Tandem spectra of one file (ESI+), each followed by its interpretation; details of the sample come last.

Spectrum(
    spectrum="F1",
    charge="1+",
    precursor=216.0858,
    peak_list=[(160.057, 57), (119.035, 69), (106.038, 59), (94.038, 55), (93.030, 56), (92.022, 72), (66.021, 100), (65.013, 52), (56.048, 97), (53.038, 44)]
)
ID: Ion formula probably C10H10N5O+. Another ion of the same compound would help confirm this. Some main peaks are unassigned, so the spectrum may be mixed. RT 28 s.

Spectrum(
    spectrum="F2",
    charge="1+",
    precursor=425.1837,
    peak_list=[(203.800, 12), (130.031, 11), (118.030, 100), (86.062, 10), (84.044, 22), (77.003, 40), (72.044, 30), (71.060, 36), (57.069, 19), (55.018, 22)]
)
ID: Fragments with one fitting formula: 72.044 C3H6NO+, 71.060 C3H7N2+, 57.069 C4H9+, 55.018 C3H3O+. RT 46 s.

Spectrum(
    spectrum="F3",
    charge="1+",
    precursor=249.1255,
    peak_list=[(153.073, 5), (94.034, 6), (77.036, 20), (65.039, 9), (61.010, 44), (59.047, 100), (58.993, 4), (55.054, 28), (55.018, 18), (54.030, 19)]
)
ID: Fragments with one fitting formula: 65.039 C5H5+, 55.054 C4H7+, 55.018 C3H3O+. RT 64 s.

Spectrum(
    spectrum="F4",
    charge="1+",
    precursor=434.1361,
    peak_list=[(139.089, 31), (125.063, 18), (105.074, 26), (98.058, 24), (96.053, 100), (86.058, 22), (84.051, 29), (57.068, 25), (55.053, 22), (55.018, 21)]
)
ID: Fragments with one fitting formula: 86.058 C4H8NO+, 55.053 C4H7+, 55.018 C3H3O+. RT 71 s.

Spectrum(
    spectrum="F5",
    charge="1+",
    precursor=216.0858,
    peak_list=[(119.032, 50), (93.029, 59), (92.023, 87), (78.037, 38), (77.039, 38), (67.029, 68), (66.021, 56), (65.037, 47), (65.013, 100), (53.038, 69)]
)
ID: Fragments with one fitting formula: 77.039 C6H5+, 67.029 C3H3N2+. RT 76 s.

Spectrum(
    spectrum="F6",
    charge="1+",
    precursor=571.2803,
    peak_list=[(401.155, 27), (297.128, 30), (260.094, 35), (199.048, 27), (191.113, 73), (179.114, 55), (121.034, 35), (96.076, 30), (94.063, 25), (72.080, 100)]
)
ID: Fragments with one fitting formula: 72.080 C4H10N+. RT 96 s.

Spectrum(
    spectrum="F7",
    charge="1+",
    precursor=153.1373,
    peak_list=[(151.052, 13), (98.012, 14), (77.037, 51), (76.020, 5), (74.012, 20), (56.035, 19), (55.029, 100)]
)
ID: Ion formula probably C9H17N2+. Another ion of the same compound would help confirm this. RT 100 s.
Annotated peaks: 55.029 C2H3N2+ (C7H14 lost); 77.037 C6H5+ (C3H12N2 lost)

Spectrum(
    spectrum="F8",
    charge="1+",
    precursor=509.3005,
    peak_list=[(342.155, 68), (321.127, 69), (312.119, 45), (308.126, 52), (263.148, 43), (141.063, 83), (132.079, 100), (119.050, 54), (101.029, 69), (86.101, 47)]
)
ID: Unassigned. RT 145 s.

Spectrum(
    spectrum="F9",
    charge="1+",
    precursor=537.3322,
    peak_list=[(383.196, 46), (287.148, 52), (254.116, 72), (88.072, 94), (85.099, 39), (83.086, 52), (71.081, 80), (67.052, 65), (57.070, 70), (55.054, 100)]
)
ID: Fragments with one fitting formula: 83.086 C6H11+, 57.070 C4H9+, 55.054 C4H7+. RT 156 s.

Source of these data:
Organism or sample type: Antarctic bacteria
Mass spectrometer: Agilent QTOF
Medium: ISP4
Dataset: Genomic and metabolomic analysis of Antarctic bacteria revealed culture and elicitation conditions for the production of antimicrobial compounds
Keywords: Metabolome, Antarctic, Bacteria
Accession: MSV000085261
